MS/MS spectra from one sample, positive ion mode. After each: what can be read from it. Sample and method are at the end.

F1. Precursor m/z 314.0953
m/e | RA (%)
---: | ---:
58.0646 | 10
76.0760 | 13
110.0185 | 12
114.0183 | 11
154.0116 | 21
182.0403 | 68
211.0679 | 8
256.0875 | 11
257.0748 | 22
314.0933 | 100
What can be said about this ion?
Tentatively NC(=O)CN(CCN(CC(=O)O)CC(=O)O)CC(=O)O (C10H17N3O7, [M+Na]+). Likely class: Carboxylic acids and derivatives. This ion alone may not settle the call. Elutes at 2933 s.
Assigned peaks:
58.0646 = C3H8N+
76.0760 = C3H10NO+
114.0183 = C4H4NO3+
154.0116 = C4H5NNaO4+
182.0403 = C3H8N3O6+
211.0679 = C7H12N2NaO4+
314.0933 = C10H17N3NaO7+ (precursor)

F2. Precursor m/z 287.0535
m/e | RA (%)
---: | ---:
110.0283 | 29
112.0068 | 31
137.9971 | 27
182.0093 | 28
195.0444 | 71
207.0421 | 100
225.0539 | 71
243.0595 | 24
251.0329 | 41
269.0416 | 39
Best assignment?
Best ion formula, uncertain: C15H11O6+. Elutes at 2933 s.

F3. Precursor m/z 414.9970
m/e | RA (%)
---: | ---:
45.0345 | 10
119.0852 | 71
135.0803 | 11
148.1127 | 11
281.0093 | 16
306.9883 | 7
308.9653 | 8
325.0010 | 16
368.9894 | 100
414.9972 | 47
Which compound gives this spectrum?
Low-mass fragments fit 148.1127 C10H14N+, 119.0852 C9H11+. Elutes at 2938 s.

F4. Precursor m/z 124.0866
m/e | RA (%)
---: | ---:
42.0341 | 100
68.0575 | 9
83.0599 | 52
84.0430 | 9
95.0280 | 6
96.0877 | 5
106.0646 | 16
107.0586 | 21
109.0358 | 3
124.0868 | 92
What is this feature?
Best ion formula, uncertain: C6H10N3+. The call may need more than this one scan. Elutes at 2945 s.
Assigned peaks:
42.0341 = C2H4N+ (C4H6N2 lost)
83.0599 = C4H7N2+ (C2H3N lost)
124.0868 = C6H10N3+ (precursor)

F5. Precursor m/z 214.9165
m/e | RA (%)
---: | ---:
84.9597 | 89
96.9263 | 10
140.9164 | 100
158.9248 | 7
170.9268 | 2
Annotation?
Likely inorganic or metal-containing ion. Elutes at 2946 s.

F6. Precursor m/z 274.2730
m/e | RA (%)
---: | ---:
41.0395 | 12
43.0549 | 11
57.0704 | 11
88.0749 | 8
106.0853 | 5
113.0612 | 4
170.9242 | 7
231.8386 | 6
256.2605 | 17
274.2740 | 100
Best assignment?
The ion is C16H36NO2+. Elutes at 2965 s.
Assigned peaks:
41.0395 = C3H5+
43.0549 = C3H7+
57.0704 = C4H9+
88.0749 = C4H10NO+
106.0853 = C4H12NO2+
274.2740 = C16H36NO2+ (precursor)
Candidates, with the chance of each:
Palmitic acid, CCCCCCCCCCCCCCCC(=O)O as [M+NH4]+: 0.23
Lauryldiethanolamine, CCCCCCCCCCCCN(CCO)CCO as [M+H]+: 0.07
other: 0.70

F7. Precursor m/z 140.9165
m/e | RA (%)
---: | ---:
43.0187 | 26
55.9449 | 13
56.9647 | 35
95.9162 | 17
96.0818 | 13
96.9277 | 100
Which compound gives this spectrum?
Likely inorganic or metal-containing ion. Elutes at 2971 s.

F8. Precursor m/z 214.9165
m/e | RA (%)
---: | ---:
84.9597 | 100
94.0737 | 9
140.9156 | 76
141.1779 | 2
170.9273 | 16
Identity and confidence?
Likely inorganic or metal-containing ion. Elutes at 2979 s.

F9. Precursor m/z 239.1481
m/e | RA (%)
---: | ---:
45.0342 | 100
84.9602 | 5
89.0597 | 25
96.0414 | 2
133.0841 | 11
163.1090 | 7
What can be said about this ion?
Tentatively pentaethylene glycol, OCCOCCOCCOCCOCCO (C10H22O6, [M+H]+). Likely class: Organooxygen compounds. Elutes at 3016 s.
Assigned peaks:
45.0342 = C2H5O+
89.0597 = C4H9O2+
Candidates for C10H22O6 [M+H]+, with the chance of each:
pentaethylene glycol, OCCOCCOCCOCCOCCO: 0.66
other: 0.34

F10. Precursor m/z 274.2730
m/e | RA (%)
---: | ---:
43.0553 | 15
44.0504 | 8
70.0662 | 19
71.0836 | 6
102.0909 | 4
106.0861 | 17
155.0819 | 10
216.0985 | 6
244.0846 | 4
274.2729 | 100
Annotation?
C16H36NO2+; most likely C16H35NO2 as [M+H]+. No structure assigned. Elutes at 3061 s.

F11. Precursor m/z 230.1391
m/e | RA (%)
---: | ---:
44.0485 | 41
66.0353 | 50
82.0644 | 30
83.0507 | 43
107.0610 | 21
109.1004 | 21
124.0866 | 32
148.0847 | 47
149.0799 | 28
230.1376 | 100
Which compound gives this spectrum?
Low-mass fragments fit 109.1004 C8H13+, 82.0644 C5H8N+, 44.0485 C2H6N+. Elutes at 3102 s.

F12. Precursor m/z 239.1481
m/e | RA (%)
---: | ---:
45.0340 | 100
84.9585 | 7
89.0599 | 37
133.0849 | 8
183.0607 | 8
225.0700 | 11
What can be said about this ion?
Tentatively pentaethylene glycol, OCCOCCOCCOCCOCCO (C10H22O6, [M+H]+). Likely class: Organooxygen compounds. Elutes at 3116 s.
Assigned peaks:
45.0340 = C2H5O+
89.0599 = C4H9O2+
133.0849 = C6H13O3+
Candidates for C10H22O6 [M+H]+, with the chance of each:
pentaethylene glycol, OCCOCCOCCOCCOCCO: 0.65
other: 0.35

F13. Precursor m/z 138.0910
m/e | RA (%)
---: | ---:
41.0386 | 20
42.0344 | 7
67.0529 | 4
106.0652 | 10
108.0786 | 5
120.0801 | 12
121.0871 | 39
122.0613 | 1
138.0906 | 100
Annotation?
C8H12NO+; most likely C8H11NO as [M+H]+. No structure assigned. Elutes at 3151 s.

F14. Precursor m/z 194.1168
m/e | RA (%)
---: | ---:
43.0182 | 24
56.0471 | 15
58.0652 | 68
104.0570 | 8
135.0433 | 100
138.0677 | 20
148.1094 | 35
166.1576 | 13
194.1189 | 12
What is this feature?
Tentatively (4-carboxyphenyl)methyl-trimethylazanium, C[N+](C)(C)Cc1ccc(C(=O)O)cc1 (C11H16NO2, [M]+). Elutes at 3159 s.
Assigned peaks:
43.0182 = C2H3O+
58.0652 = C3H8N+
135.0433 = C8H7O2+ (C3H9N lost)
138.0677 = C8H10O2+•
194.1189 = C11H16NO2+ (precursor)
Candidates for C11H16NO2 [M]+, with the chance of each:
(4-carboxyphenyl)methyl-trimethylazanium, C[N+](C)(C)Cc1ccc(C(=O)O)cc1: 0.53
(3-carboxyphenyl)methyl-trimethylazanium, C[N+](C)(C)Cc1cccc(C(=O)O)c1: 0.06
other: 0.41

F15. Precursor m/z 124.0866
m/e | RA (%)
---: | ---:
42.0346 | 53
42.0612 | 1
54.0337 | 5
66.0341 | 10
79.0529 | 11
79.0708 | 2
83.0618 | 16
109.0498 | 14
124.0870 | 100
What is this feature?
Low-mass fragments fit 66.0341 C4H4N+, 54.0337 C3H4N+, 42.0346 C2H4N+. Elutes at 3204 s.

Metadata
Species: Homo sapiens
Instrument: 6545 Q-TOF LC/MS
Title: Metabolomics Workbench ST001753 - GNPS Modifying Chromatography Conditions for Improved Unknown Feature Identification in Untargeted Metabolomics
Keywords: GNPS
Accession: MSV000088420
